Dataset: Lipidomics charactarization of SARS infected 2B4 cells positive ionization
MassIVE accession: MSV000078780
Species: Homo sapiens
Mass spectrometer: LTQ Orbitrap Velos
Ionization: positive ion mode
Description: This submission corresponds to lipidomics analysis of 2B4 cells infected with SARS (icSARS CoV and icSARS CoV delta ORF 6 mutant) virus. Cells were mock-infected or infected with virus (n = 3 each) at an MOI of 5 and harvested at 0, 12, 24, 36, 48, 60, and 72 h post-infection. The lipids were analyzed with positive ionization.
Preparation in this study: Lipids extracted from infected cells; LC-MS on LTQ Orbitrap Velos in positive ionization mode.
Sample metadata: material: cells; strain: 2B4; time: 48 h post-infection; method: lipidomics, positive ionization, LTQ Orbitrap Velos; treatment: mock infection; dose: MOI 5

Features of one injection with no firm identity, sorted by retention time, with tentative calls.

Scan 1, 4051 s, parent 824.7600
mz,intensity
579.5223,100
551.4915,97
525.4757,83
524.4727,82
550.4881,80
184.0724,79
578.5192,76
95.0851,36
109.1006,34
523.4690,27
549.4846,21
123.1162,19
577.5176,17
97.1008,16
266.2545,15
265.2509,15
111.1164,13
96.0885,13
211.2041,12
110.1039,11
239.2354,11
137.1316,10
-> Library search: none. No formula scored well. Small ions: 137.1316 C10H17+, 123.1162 C9H15+, 111.1164 C8H15+, 109.1006 C8H13+, 97.1008 C7H13+, 95.0851 C7H11+.

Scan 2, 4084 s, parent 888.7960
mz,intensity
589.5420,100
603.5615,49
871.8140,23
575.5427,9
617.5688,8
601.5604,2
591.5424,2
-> Tentative composition C56H106NO6+.
Annotated peaks: 589.5420 C38H71NO3+•; 617.5688 C37H77O6+

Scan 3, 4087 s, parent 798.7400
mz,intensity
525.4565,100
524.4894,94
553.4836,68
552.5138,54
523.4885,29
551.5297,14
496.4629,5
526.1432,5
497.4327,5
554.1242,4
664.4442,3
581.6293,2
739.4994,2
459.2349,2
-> Tentative composition C49H98NO6+. The selected precursor is its M+2 isotope peak.

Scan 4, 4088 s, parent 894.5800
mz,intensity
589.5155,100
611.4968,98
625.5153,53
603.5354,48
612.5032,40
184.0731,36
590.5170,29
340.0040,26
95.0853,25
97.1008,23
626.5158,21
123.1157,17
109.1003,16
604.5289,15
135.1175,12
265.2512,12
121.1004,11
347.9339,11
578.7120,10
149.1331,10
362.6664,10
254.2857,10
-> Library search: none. No formula scored well. Small ions: 123.1157 C9H15+, 121.1004 C9H13+, 109.1003 C8H13+, 97.1008 C7H13+, 95.0853 C7H11+.

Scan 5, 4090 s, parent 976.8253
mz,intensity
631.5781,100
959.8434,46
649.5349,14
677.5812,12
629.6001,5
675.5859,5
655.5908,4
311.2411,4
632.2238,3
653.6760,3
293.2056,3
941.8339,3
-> Tentative composition C63H110NO6+.
Annotated peaks: 629.6001 C46H77+; 631.5781 C45H75O+; 649.5349 C40H73O6+; 675.5859 C43H79O5+; 677.5812 C46H77O3+

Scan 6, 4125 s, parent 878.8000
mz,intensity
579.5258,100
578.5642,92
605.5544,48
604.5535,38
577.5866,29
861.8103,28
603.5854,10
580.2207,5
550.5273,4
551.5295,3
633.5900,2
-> Tentative composition C55H106NO6+. The selected precursor is its M+2 isotope peak.

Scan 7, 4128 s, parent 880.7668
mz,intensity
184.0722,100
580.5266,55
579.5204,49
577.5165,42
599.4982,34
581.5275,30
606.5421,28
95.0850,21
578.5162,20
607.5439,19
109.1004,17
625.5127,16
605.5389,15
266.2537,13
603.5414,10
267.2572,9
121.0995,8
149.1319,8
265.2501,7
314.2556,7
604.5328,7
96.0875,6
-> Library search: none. No formula scored well. Small ions: 149.1319 C11H17+, 109.1004 C8H13+, 95.0850 C7H11+.

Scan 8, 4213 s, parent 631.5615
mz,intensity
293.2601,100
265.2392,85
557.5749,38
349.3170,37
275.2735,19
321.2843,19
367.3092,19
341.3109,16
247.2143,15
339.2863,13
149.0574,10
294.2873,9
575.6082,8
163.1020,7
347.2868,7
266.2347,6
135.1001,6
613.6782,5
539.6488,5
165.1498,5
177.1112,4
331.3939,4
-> Ion formula C41H75O4+; adduct and structure open. This scan alone may not settle the call. Much of the strong signal is not assigned to this ion.

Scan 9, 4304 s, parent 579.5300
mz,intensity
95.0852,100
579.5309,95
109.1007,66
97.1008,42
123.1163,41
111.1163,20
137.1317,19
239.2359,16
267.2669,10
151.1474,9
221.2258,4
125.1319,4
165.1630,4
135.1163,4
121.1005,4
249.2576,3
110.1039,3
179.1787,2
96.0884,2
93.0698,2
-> Tentative composition C37H71O4+.
Annotated peaks: 95.0852 C7H11+; 97.1008 C7H13+; 109.1007 C8H13+; 111.1163 C8H15+; 123.1163 C9H15+; 125.1319 C9H17+; 137.1317 C10H17+; 151.1474 C11H19+; 165.1630 C12H21+; 221.2258 C16H29+; 239.2359 C16H31O+; 267.2669 C18H35O+; 579.5309 C37H71O4+ (precursor)

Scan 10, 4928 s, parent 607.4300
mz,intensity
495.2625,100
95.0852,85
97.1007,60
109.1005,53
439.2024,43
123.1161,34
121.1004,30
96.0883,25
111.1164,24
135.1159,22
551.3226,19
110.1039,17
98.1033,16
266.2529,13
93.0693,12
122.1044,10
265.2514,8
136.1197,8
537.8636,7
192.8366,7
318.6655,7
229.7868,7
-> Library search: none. No formula scored well. Small ions: 135.1159 C10H15+, 123.1161 C9H15+, 121.1004 C9H13+, 111.1164 C8H15+, 109.1005 C8H13+, 97.1007 C7H13+, 95.0852 C7H11+, 93.0693 C7H9+.
